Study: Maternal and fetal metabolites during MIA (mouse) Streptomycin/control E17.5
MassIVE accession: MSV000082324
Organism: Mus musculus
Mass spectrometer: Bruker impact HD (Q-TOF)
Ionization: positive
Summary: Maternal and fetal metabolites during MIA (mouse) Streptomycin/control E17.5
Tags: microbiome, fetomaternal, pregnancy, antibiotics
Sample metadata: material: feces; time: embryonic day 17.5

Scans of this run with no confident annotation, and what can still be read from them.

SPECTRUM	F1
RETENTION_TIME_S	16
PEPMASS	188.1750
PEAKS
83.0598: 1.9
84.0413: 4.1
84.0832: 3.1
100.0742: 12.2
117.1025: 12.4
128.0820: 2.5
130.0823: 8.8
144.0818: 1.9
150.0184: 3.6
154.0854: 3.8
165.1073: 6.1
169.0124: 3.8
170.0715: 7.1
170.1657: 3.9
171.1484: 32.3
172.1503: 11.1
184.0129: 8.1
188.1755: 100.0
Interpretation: Likely formula C9H21N3O ([M+H]+, ion C9H22N3O+).

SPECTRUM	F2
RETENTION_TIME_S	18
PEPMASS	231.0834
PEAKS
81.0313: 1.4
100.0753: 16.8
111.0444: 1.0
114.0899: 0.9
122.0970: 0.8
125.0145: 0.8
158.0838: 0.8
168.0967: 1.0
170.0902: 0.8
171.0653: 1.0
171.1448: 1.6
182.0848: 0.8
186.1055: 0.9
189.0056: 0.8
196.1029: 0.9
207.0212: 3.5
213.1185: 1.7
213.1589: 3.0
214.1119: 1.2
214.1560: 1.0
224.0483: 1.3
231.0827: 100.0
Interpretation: Ion formula probably C8H16NaO6+. The call may need more than this one scan.

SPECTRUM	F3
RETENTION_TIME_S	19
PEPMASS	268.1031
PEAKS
136.0618: 100.0 [C5H6N5+ protonated adenine]
137.0454: 5.7 [C5H5N4O+]
137.0633: 4.7
152.0579: 13.0 [C7H8N2O2+•]
250.0913: 2.1
268.1028: 48.8 [C10H14N5O4+ precursor]
Interpretation: [M+H]+ of C10H13N5O4, probably Adenosine, Nc1ncnc2c1ncn2C1OC(CO)C(O)C1O. (p = 0.89).
Chance of each structure for C10H13N5O4 [M+H]+: 0.89 Adenosine, Nc1ncnc2c1ncn2C1OC(CO)C(O)C1O; 0.11 not listed

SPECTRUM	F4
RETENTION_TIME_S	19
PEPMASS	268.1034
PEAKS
84.0823: 2.5
119.0359: 4.1
120.0816: 2.1
126.0919: 2.9
136.0612: 100.0 [C5H6N5+ protonated adenine]
137.0580: 8.2
138.1080: 2.1
141.0185: 2.1
152.0562: 11.0 [C5H6N5O+]
197.0557: 3.0
199.0587: 2.4
221.1015: 2.1
225.1223: 3.2
268.1031: 53.6 [C10H14N5O4+ precursor]
Interpretation: [M+H]+ of C10H13N5O4, probably Adenosine, Nc1ncnc2c1ncn2C1OC(CO)C(O)C1O. (p = 0.72).
Chance of each structure for C10H13N5O4 [M+H]+: 0.72 Adenosine, Nc1ncnc2c1ncn2C1OC(CO)C(O)C1O; 0.28 not listed

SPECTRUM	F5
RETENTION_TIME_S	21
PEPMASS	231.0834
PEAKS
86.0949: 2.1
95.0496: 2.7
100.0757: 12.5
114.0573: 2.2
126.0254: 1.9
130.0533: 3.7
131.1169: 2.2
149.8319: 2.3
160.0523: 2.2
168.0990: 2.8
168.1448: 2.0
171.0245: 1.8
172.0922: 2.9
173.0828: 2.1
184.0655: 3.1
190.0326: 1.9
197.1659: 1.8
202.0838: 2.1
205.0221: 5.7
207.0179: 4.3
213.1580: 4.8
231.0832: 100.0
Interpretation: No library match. No formula scored well. By mass alone: 100.0757 C5H10NO+, 95.0496 C6H7O+.

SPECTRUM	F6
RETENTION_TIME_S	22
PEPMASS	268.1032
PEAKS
96.0479: 7.0
108.0154: 3.5
115.0377: 4.3
117.0519: 2.8
119.0367: 6.0
121.0754: 3.0
122.0719: 5.8
133.0514: 4.2
136.0615: 100.0 [C5H6N5+]
137.0406: 12.4
137.0627: 5.9
141.0125: 3.3
152.0571: 10.2 [C5H6N5O+]
167.0105: 3.2
218.1129: 3.3
220.0774: 4.1
222.0875: 3.0
232.0842: 3.1
239.9906: 3.4
252.0808: 2.9
258.0679: 3.0
268.1035: 61.0 [C10H14N5O4+ precursor]
Interpretation: Likely formula C10H13N5O4 ([M+H]+, ion C10H14N5O4+). (p = 0.81).
Chance of each structure for C10H13N5O4 [M+H]+: 0.34 Adenosine, Nc1ncnc2c1ncn2C1OC(CO)C(O)C1O; 0.06 2-(hydroxymethyl)-5-(2-imino-1H-purin-9-yl)oxolane-3,4-diol, N=c1nc2c(c[nH]1)ncn2C1OC(CO)C(O)C1O; 0.04 2-(6-aminopurin-9-yl)-5-(hydroxymethyl)oxolane-2,3-diol, Nc1ncnc2c1ncn2C1(O)OC(CO)CC1O; 0.56 not listed

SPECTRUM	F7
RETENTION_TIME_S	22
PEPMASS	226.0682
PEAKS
82.0307: 4.7
85.0291: 17.6 [C4H5O2+]
112.0520: 13.0
120.0812: 4.5
124.0411: 4.7
144.0335: 3.6
145.0478: 13.1
147.0529: 6.4
157.9704: 3.8
159.9687: 4.4
162.0559: 4.1
163.0603: 39.8 [C6H11O5+]
164.1226: 4.5
168.0255: 4.4 [C5H7NNaO4+]
168.0760: 5.2
187.0073: 3.9
205.0175: 6.4
206.0202: 4.2
209.0950: 3.8
210.0594: 5.4
216.0874: 4.5
226.0674: 100.0 [C8H13NNaO5+ precursor]
Interpretation: Ion formula probably C8H13NNaO5+. This ion alone may not settle the call. (p = 0.82)

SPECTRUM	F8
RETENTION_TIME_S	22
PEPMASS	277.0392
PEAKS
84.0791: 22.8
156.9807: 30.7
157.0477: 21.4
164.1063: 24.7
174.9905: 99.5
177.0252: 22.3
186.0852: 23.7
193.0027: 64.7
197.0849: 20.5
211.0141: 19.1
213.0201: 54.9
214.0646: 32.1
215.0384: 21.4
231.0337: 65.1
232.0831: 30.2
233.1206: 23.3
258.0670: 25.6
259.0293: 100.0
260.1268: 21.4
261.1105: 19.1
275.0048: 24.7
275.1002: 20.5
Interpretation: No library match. No formula scored well. Mass differences fit H2O to 259.0293, CH2O2 to 231.0337.

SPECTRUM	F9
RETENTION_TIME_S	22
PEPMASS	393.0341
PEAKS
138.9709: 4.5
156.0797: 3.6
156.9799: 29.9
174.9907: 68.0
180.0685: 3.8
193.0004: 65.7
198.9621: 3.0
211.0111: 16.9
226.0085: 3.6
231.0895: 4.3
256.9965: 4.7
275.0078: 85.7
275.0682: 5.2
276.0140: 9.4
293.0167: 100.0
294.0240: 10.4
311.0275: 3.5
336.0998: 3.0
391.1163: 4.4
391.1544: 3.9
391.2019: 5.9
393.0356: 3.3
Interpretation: Likely metal adduct ion. (p = 0.52)

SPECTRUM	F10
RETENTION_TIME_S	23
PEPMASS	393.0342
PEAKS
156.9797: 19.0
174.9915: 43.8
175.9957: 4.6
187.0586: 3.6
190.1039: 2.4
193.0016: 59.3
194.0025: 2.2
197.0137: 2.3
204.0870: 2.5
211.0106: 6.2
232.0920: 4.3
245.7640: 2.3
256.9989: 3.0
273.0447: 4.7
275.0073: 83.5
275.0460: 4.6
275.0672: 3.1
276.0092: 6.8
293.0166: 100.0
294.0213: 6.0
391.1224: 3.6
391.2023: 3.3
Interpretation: Likely metal adduct ion. (p = 0.52)

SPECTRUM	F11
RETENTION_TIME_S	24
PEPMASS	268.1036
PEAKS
106.0492: 4.1 [C3H8NO3+]
124.0363: 3.3
124.0721: 3.9
126.0242: 4.1
136.0324: 3.4
136.0621: 100.0 [C5H6N5+]
137.0623: 14.4
141.0133: 7.9
152.0532: 12.5
152.9559: 4.1
161.0612: 3.7
191.0895: 4.1
192.0778: 3.9
202.0294: 3.8
208.1171: 3.3
213.0788: 4.3
217.1022: 3.7
222.1627: 3.3
224.1013: 3.3
235.0101: 3.7
243.9811: 3.8
268.1017: 62.5 [C10H14N5O4+ precursor]
Interpretation: Tentatively Adenosine, Nc1ncnc2c1ncn2C1OC(CO)C(O)C1O or a related isomer (C10H13N5O4, [M+H]+). (p = 0.54).
Chance of each structure for C10H13N5O4 [M+H]+: 0.25 Adenosine, Nc1ncnc2c1ncn2C1OC(CO)C(O)C1O; 0.05 2-(hydroxymethyl)-5-(2-imino-1H-purin-9-yl)oxolane-3,4-diol, N=c1nc2c(c[nH]1)ncn2C1OC(CO)C(O)C1O; 0.70 not listed

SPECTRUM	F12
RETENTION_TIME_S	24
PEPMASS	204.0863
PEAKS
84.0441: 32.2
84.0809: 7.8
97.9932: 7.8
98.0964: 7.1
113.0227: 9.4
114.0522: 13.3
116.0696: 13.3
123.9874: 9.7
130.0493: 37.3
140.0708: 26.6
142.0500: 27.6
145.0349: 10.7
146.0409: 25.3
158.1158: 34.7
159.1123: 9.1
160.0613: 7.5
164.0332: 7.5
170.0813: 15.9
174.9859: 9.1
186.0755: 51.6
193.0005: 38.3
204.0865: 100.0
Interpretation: Ion formula C8H14NO5+; adduct and structure open.

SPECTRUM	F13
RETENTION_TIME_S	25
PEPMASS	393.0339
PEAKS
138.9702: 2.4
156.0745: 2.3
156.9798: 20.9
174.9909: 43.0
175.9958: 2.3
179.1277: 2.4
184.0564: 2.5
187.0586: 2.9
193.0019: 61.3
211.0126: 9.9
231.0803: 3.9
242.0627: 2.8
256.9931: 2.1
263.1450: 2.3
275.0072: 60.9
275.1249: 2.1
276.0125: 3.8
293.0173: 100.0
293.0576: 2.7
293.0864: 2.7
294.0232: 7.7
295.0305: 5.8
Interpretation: Likely metal adduct ion. (p = 0.52)

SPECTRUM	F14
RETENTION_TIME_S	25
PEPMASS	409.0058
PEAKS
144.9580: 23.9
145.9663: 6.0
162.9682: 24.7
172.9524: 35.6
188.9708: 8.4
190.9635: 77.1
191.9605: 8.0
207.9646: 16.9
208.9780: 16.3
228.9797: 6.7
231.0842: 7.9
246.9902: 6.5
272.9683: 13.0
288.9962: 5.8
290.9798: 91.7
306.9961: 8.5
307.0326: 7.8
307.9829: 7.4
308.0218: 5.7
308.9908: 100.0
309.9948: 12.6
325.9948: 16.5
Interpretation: Likely inorganic or metal-containing ion. (p = 0.80)

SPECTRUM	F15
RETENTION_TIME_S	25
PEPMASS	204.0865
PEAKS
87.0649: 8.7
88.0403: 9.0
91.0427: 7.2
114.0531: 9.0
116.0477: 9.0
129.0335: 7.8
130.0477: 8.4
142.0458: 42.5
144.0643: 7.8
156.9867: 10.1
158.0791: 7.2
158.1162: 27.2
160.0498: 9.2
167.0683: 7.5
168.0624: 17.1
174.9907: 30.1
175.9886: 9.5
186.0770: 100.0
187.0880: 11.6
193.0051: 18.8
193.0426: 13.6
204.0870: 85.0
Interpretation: Ion formula C8H14NO5+; adduct and structure open. This scan alone may not settle the call.

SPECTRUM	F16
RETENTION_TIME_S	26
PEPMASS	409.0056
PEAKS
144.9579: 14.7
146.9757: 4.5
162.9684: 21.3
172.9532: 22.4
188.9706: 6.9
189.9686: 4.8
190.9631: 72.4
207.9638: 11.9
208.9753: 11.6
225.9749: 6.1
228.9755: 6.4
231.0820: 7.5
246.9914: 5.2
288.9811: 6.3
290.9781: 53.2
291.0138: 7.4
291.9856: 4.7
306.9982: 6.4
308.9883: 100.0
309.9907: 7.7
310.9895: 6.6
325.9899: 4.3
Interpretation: Likely inorganic or metal-containing ion. (p = 0.80)

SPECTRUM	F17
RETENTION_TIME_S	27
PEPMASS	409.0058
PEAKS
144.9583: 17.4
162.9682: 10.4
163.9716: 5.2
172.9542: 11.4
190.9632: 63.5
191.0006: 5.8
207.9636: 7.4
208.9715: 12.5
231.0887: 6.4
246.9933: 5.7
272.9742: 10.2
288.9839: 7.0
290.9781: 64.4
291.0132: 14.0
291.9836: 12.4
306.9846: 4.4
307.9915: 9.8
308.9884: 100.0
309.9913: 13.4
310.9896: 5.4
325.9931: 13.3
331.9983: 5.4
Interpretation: Likely inorganic or metal-containing ion. (p = 0.80)

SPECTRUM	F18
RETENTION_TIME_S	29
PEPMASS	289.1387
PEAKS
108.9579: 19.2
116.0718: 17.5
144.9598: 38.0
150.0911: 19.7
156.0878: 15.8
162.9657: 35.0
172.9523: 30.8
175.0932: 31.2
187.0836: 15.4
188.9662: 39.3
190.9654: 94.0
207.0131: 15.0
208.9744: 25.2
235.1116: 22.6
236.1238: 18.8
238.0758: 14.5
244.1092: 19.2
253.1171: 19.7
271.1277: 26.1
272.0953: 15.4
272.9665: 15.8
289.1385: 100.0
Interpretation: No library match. No formula scored well. Mass differences fit H2O to 271.1277, 2 H2O to 253.1171. By mass alone: 150.0911 C9H12NO+.

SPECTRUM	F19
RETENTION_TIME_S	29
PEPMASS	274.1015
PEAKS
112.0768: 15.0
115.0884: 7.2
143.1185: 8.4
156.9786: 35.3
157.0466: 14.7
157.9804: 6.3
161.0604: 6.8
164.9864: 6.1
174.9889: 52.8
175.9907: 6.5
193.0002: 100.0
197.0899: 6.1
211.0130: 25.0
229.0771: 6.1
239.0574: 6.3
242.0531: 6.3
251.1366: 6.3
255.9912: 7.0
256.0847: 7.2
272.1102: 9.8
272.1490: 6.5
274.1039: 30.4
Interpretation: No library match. No formula scored well.

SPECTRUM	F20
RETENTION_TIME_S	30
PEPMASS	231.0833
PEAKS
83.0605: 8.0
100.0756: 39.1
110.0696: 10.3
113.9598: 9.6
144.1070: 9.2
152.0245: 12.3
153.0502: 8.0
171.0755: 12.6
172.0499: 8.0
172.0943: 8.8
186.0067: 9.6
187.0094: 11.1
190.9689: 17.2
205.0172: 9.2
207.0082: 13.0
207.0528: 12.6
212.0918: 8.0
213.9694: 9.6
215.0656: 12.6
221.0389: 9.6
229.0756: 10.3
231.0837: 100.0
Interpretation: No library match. No formula scored well. By mass alone: 171.0755 C7H11N2O3+, 100.0756 C5H10NO+.

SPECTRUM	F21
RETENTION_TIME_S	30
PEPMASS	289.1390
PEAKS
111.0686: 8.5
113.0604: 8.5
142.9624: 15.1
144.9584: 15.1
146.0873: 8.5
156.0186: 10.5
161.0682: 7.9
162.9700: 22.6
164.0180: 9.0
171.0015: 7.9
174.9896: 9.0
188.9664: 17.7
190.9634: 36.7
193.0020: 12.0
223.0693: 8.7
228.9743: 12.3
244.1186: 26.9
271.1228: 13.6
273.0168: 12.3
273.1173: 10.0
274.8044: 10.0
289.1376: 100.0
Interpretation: Ion formula probably C12H21N2O6+. This scan alone may not settle the call.

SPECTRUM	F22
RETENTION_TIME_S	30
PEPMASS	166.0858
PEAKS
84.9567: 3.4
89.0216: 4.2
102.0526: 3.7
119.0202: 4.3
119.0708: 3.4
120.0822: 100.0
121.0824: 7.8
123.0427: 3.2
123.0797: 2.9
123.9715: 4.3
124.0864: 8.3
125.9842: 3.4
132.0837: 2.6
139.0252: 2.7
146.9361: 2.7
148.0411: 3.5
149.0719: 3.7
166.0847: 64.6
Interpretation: Ion formula C9H12NO2+; adduct and structure open.
